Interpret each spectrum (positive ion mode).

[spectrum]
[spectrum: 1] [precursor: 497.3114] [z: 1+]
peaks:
mass 81.0701, y 104, annotation C6H9+
mass 83.0493, y 100, annotation C5H7O+
mass 85.0650, y 53, annotation C5H9O+
mass 93.0700, y 140, annotation C7H9+
mass 95.0492, y 162, annotation C6H7O+
mass 95.0856, y 64, annotation C7H11+
mass 105.0700, y 46, annotation C8H9+
mass 107.0856, y 128, annotation C8H11+
mass 109.0650, y 98, annotation C7H9O+
mass 109.1013, y 1000, annotation C8H13+
mass 119.0859, y 45, annotation C9H11+
mass 121.1012, y 84, annotation C9H13+
mass 123.1169, y 101, annotation C9H15+
mass 127.0754, y 76, annotation C7H11O2+
mass 135.0804, y 90, annotation C9H11O+
mass 137.0595, y 43, annotation C8H9O2+
mass 145.1013, y 88, annotation C11H13+
mass 151.1120, y 88, annotation C10H15O+
mass 155.0705, y 131, annotation C8H11O3+
mass 159.1171, y 76, annotation C12H15+
mass 177.1637, y 69, annotation C13H21+
mass 183.1168, y 52, annotation C14H15+
mass 193.1590, y 151, annotation C13H21O+
mass 203.1067, y 44, annotation C13H15O2+
mass 205.1225, y 78, annotation C13H17O2+
mass 229.1227, y 62, annotation C15H17O2+
mass 285.1852, y 67
mass 303.1953, y 50, annotation C19H27O3+
Interpretation: Likely formula C27H44O8 ([M+H]+, ion C27H45O8+). Confidence 0.85. tR 579 s.

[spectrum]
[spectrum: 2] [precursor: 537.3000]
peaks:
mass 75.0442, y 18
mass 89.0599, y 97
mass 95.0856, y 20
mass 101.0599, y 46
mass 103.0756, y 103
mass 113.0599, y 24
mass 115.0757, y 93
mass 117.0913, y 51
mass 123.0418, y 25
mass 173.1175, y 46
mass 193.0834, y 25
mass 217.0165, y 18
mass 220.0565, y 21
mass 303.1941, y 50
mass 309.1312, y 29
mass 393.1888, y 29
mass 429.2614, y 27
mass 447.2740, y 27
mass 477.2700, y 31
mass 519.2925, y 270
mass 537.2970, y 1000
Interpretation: Low-mass fragments fit 173.1175 C9H17O3+, 117.0913 C6H13O2+, 115.0757 C6H11O2+, 113.0599 C6H9O2+, 103.0756 C5H11O2+, 101.0599 C5H9O2+, 95.0856 C7H11+, 89.0599 C4H9O2+, 75.0442 C3H7O2+. tR 580 s.

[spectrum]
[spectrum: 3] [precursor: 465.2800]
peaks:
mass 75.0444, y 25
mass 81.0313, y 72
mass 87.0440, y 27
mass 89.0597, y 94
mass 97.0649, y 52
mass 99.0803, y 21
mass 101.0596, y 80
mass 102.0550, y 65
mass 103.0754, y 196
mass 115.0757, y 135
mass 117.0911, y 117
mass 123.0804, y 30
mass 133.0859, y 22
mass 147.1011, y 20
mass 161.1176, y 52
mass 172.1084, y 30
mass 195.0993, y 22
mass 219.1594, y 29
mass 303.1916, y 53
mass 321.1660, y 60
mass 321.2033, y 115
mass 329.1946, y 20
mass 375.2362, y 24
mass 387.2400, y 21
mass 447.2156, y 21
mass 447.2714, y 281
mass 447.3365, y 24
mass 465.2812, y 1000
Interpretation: Tentative formulas, best first: C21H41N2O9+ 0.58. Top candidate: [M+H]+ of C21H40N2O9. Under C21H41N2O9+: fragment formulas: 447.2714 C21H39N2O8+, 321.2033 C14H29N2O6+, 321.1660 C13H25N2O7+, 303.1916 C14H27N2O5+, 219.1594 C11H23O4+, 161.1176 C8H17O3+, 147.1011 C7H15O3+, 133.0859 C6H13O3+, 123.0804 C8H11O+, 117.0911 C6H13O2+, 115.0757 C6H11O2+, 103.0754 C5H11O2+, 102.0550 C4H8NO2+, 101.0596 C5H9O2+, 99.0803 C6H11O+, 97.0649 C6H9O+, 89.0597 C4H9O2+, 87.0440 C4H7O2+, 75.0444 C3H7O2+. tR 579 s.

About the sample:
Organism or sample type: Pseudo-nitzschia subpacifica
Instrument: Q-Exactive
Study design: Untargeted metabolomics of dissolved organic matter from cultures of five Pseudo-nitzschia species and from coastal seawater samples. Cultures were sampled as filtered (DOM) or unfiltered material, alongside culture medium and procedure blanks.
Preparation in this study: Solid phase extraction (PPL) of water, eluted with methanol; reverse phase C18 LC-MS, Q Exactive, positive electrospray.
Material: culture dissolved organic matter
Extract: filtered (DOM)
Project: Pseudonitzschia Metabolomes
Keywords: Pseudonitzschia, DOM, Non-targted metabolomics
